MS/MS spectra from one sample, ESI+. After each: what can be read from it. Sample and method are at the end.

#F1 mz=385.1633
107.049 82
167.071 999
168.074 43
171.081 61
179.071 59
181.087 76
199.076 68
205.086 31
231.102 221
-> Ion C22H25O6+, likely [M+H]+ of C22H24O6; structure open. Eluted at 132 s.
Assigned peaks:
  231.102 = C14H15O3+
  199.076 = C13H11O2+
  181.087 = C10H13O3+
  179.071 = C10H11O3+
  171.081 = C12H11O+
  167.071 = C9H11O3+
  107.049 = C7H7O+

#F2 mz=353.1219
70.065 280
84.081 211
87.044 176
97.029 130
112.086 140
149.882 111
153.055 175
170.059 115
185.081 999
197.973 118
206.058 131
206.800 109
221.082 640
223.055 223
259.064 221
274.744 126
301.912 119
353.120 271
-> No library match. Formula: undetermined. Fragments with one fitting formula: 153.055 C8H9O3+, 112.086 C5H10N3+, 97.029 C5H5O2+, 87.044 C4H7O2+, 84.081 C5H10N+, 70.065 C4H8N+. Often a marker: 84.081 (lysine or pipecolate immonium), 70.065 (proline immonium); isomers are possible. Eluted at 133 s.

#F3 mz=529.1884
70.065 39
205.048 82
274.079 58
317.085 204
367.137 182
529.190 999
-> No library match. Formula: undetermined. Mass differences fit C6H10O5 to 367.137. Fragments with one fitting formula: 70.065 C4H8N+. Often a marker: 70.065 (proline immonium); isomers are possible. Eluted at 135 s.

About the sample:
Organism or sample type: Homo sapiens
Instrument: Q Exactive
Swab type: S2
Method: C18 RP-UHPLC Q Exactive positive
Extract: 50% methanol
Material: feces
Dataset: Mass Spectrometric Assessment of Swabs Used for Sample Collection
